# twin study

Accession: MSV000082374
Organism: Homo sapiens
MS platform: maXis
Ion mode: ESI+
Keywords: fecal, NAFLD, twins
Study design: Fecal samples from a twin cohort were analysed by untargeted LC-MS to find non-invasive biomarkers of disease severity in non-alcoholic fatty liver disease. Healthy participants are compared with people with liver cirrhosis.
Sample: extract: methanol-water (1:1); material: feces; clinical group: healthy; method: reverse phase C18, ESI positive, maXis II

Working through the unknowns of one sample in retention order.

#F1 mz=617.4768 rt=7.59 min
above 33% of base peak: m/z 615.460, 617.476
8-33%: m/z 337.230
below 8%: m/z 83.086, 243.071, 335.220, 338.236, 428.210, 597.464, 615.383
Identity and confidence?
Best ion formula, uncertain: C36H66NaO6+.

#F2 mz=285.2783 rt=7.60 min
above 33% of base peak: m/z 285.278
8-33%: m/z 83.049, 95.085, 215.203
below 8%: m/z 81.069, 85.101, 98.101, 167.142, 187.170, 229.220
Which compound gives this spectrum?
Likely formula C18H36O2 ([M+H]+, ion C18H37O2+).

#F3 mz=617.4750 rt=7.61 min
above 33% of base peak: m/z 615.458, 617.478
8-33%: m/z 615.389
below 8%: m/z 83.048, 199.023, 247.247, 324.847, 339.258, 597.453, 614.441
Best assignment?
Best ion formula, uncertain: C36H66NaO6+. This scan alone may not settle the call.

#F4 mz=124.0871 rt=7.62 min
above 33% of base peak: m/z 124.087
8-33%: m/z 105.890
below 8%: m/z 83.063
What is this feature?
Best ion formula, uncertain: C6H10N3+. This scan alone may not settle the call.

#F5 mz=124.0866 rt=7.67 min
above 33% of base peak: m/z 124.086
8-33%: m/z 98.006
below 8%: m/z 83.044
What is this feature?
Ion formula C6H10N3+; adduct and structure open. This scan alone may not settle the call.

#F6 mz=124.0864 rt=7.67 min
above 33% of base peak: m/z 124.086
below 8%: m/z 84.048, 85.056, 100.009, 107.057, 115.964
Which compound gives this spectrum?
Best ion formula, uncertain: C6H10N3+.

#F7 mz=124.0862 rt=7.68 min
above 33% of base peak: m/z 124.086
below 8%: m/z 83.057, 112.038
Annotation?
Best ion formula, uncertain: C6H10N3+. This scan alone may not settle the call.

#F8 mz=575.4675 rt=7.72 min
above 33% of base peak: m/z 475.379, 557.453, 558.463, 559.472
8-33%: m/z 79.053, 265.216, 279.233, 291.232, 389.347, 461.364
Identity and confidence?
Best ion formula, uncertain: C36H63O5+. Estimated probability 0.73.
Annotated peaks: 265.216: C17H29O2+; 279.233: C18H31O2+; 291.232: C19H31O2+; 475.379: C30H51O4+; 557.453: C36H61O4+ (H2O lost); 558.463: C36H62O4+•

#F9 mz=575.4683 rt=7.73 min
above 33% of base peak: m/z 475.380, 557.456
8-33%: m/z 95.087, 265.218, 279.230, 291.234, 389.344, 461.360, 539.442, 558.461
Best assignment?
Best ion formula, uncertain: C36H63O5+. This scan alone may not settle the call.

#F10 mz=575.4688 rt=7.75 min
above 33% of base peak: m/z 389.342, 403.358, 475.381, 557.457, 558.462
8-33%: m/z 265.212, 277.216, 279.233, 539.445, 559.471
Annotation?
Best ion formula, uncertain: C36H63O5+.

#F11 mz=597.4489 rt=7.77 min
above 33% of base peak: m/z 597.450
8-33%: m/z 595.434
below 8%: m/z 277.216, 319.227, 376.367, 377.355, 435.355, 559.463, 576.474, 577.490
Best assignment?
Best ion formula, uncertain: C38H61O5+. This scan alone may not settle the call.

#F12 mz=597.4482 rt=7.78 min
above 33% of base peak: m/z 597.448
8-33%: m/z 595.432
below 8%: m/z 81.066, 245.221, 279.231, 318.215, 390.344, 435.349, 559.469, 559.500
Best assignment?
Best ion formula, uncertain: C38H61O5+. This scan alone may not settle the call.

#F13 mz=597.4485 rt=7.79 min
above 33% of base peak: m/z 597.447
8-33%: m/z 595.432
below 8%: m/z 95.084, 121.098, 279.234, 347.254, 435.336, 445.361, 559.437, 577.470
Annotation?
Best ion formula, uncertain: C38H61O5+. This scan alone may not settle the call.

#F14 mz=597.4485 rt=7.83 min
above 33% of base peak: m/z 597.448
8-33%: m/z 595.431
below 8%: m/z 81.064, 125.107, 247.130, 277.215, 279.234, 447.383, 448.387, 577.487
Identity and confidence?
Best ion formula, uncertain: C38H61O5+. This scan alone may not settle the call.

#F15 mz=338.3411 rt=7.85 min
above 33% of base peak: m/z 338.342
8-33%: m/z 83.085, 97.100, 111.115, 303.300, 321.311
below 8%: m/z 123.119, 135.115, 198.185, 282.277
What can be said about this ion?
Best ion formula, uncertain: C22H44NO+. This scan alone may not settle the call.

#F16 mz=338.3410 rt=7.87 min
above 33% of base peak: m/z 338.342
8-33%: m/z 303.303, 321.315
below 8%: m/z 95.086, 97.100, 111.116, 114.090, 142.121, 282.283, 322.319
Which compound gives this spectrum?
Tentatively the lipid FA 22:1 amide (C22H43NO, [M+H]+). This scan alone may not settle the call. Estimated probability 0.53.
Annotated peaks: 95.086: C7H11+; 111.116: C8H15+; 114.090: C6H12NO+; 303.303: C22H39+ (H2O + NH3 lost); 321.315: C22H41O+ (NH3 lost); 338.342: C22H44NO+ (precursor)

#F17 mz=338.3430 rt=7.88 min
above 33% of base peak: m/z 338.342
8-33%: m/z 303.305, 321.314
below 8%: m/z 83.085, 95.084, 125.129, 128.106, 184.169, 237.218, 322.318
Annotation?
Likely the lipid FA 22:1 amide (C22H43NO, [M+H]+). This scan alone may not settle the call. Estimated probability 0.83.
Annotated peaks: 83.085: C6H11+; 128.106: C7H14NO+; 184.169: C11H22NO+; 303.305: C22H39+ (H2O + NH3 lost); 321.314: C22H41O+ (NH3 lost); 338.342: C22H44NO+ (precursor)

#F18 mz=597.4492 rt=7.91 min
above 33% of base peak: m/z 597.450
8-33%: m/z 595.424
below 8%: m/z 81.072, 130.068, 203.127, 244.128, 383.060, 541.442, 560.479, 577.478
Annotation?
Best ion formula, uncertain: C38H61O5+. This scan alone may not settle the call.

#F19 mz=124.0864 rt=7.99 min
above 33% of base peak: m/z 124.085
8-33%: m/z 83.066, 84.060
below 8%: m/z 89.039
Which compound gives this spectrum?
Ion formula C6H10N3+; adduct and structure open. This scan alone may not settle the call.

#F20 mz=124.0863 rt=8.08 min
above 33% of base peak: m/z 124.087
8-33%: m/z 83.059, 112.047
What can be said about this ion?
Ion formula C6H10N3+; adduct and structure open. This scan alone may not settle the call.

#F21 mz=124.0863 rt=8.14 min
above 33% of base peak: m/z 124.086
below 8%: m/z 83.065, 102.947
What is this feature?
Ion formula C6H10N3+; adduct and structure open. This scan alone may not settle the call.

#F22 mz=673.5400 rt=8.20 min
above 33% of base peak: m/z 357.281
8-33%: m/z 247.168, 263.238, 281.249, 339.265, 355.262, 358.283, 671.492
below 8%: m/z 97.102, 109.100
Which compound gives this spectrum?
Ion formula C42H73O6+; adduct and structure open. This scan alone may not settle the call.

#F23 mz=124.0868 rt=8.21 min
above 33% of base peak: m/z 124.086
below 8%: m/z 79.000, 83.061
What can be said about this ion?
Ion formula C6H10N3+; adduct and structure open. This scan alone may not settle the call.

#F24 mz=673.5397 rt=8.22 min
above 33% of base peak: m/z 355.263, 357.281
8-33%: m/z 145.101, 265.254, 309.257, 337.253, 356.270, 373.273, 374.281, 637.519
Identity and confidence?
Tentatively CCCCCCCCC=CCCCCCCCC(=O)OC1CCC2(C)C(C1)CC(O)C1C2CC(O)C2(C)C(C(C)CCC(=O)O)CCC12 or a related isomer (C42H72O6, [M+H]+). Class: Steroids and steroid derivatives. Estimated probability 0.68.
Annotated peaks: 145.101: C11H13+; 309.257: C23H33+; 337.253: C24H33O+; 355.263: C24H35O2+; 356.270: C24H36O2+•; 373.273: C24H37O3+; 374.281: C24H38O3+•; 637.519: C42H69O4+ (2 H2O lost)

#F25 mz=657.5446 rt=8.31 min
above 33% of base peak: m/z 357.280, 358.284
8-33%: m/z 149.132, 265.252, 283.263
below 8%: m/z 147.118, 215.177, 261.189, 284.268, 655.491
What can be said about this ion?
Ion formula C42H73O5+; adduct and structure open. This scan alone may not settle the call.

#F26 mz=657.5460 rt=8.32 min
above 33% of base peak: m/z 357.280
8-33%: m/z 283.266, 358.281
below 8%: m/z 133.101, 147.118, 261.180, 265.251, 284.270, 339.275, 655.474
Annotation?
Likely formula C42H72O5 ([M+H]+, ion C42H73O5+). This scan alone may not settle the call. Estimated probability 0.76.
Annotated peaks: 133.101: C10H13+; 265.251: C18H33O+; 357.280: C24H37O2+
Ranked candidates for C42H72O5 [M+H]+: 0.10 CCCCCCCCC=CCCCCCCCC(=O)OC1CCC2(C)C(C1)CC(O)C1C2CCC2(C)C(C(C)CCC(=O)O)CCC12 (in silico); 0.03 CCCCCCCCC=CCCCCCCCC(=O)OC1CC2CC(O)CCC2(C)C2CCC3(C)C(C(C)CCC(=O)O)CCC3C12; 0.03 CCCCCCCCC=CCCCCCCCC(=O)OC1CCC2(C)C(CCC3C2CC(O)C2(C)C(C(C)CCC(=O)O)CCC32)C1; 0.84 something else

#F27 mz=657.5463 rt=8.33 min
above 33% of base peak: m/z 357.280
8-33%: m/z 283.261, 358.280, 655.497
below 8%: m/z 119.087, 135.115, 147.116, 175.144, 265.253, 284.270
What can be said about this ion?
Likely formula C42H72O5 ([M+H]+, ion C42H73O5+). This scan alone may not settle the call. Estimated probability 0.76.
Annotated peaks: 135.115: C10H15+; 147.116: C11H15+; 265.253: C18H33O+; 283.261: C18H35O2+; 357.280: C24H37O2+
Ranked candidates for C42H72O5 [M+H]+: 0.10 CCCCCCCCC=CCCCCCCCC(=O)OC1CCC2(C)C(C1)CC(O)C1C2CCC2(C)C(C(C)CCC(=O)O)CCC12 (in silico); 0.03 CCCCCCCCC=CCCCCCCCC(=O)OC1CC2CC(O)CCC2(C)C2CCC3(C)C(C(C)CCC(=O)O)CCC3C12; 0.03 CCCCCCCCC=CCCCCCCCC(=O)OC1CCC2(C)C(CCC3C2CC(O)C2(C)C(C(C)CCC(=O)O)CCC32)C1; 0.84 something else

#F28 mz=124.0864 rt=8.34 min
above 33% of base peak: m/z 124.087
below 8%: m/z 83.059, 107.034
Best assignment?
Ion formula C6H10N3+; adduct and structure open. This scan alone may not settle the call. Estimated probability 0.97.
Annotated peaks: 83.059: C4H7N2+ (C2H3N lost); 124.087: C6H10N3+ (precursor)

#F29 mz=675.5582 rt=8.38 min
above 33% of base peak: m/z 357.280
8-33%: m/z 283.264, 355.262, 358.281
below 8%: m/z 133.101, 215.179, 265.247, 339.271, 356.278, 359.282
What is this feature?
Ion formula C42H75O6+; adduct and structure open. This scan alone may not settle the call. Estimated probability 0.93.
Annotated peaks: 133.101: C10H13+; 215.179: C16H23+; 283.264: C18H35O2+; 355.262: C24H35O2+; 357.280: C24H37O2+

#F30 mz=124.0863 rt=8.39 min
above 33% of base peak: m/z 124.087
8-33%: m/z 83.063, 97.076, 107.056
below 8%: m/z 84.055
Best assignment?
Ion formula C6H10N3+; adduct and structure open.
